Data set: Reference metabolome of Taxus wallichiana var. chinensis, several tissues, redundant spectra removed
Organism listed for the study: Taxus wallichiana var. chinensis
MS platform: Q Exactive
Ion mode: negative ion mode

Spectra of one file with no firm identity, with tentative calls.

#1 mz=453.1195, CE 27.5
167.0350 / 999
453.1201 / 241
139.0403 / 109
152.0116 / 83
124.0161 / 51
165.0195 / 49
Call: Best ion formula, uncertain: C24H21O9-.
Peak formulas, by exact mass: 139.0403 C7H7O3-; 165.0195 C8H5O4-; 167.0350 C8H7O4-; 453.1201 C24H21O9- (precursor)

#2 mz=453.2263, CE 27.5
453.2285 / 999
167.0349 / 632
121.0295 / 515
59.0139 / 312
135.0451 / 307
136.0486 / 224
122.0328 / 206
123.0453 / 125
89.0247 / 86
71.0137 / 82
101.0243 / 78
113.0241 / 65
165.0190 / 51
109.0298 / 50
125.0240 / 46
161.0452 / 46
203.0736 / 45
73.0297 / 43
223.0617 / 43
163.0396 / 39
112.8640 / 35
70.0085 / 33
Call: By mass alone: 165.0190 C8H5O4-, 123.0453 C7H7O2-, 113.0241 C5H5O3-, 109.0298 C6H5O2-, 101.0243 C4H5O3-, 89.0247 C3H5O3-, 73.0297 C3H5O2-, 71.0137 C3H3O2-, 59.0139 C2H3O2-. No confident formula. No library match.

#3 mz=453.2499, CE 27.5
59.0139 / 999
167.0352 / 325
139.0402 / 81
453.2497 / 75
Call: Best ion formula, uncertain: C24H37O8-.
Peak formulas, by exact mass: 59.0139 C2H3O2-; 139.0402 C7H7O3-; 167.0352 C8H7O4-; 453.2497 C24H37O8- (precursor)

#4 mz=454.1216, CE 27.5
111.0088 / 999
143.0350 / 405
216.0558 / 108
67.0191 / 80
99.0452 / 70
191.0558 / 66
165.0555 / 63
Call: By mass alone: 143.0350 C6H7O4-, 111.0088 C5H3O3-, 99.0452 C5H7O2-, 67.0191 C4H3O-. No confident formula. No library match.

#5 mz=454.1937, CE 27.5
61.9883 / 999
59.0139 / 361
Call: By mass alone: 59.0139 C2H3O2-. Formula candidates: C18H32NO12- (score 0.67, explains 90%). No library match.

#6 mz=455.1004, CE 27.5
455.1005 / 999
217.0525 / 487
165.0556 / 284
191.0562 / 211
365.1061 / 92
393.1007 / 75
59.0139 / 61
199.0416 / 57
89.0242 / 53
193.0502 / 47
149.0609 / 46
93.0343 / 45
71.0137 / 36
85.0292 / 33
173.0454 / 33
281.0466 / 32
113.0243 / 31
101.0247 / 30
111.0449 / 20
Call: By mass alone: 173.0454 C7H9O5-, 113.0243 C5H5O3-, 101.0247 C4H5O3-, 93.0343 C6H5O-, 89.0242 C3H5O3-, 85.0292 C4H5O2-, 71.0137 C3H3O2-, 59.0139 C2H3O2-. No confident formula. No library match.

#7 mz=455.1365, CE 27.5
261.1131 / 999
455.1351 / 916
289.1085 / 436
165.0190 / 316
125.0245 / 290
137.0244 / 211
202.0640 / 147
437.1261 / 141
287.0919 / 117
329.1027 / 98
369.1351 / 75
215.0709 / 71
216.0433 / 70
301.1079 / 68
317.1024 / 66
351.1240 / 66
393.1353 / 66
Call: Best ion formula, uncertain: C24H23O9-.
Peak formulas, by exact mass: 125.0245 C6H5O3-; 137.0244 C7H5O3-; 165.0190 C8H5O4-; 202.0640 C12H10O3-•; 215.0709 C13H11O3-; 261.1131 C15H17O4-; 287.0919 C16H15O5-; 289.1085 C16H17O5-; 301.1079 C17H17O5-; 317.1024 C17H17O6-; 329.1027 C18H17O6-; 351.1240 C21H19O5-; 369.1351 C21H21O6-; 393.1353 C23H21O6-; 455.1351 C24H23O9- (precursor)

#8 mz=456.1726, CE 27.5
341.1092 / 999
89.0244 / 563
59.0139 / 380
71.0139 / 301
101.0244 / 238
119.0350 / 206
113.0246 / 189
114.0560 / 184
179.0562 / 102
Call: C17H30NO13-; most likely C17H31NO13 as [M-H]-. No structure assigned.
Peak formulas, by exact mass: 59.0139 C2H3O2-; 71.0139 C3H3O2-; 89.0244 C3H5O3-; 101.0244 C4H5O3-; 113.0246 C5H5O3-; 114.0560 C5H8NO2-; 119.0350 C4H7O4-; 179.0562 C6H11O6-; 341.1092 C12H21O11-
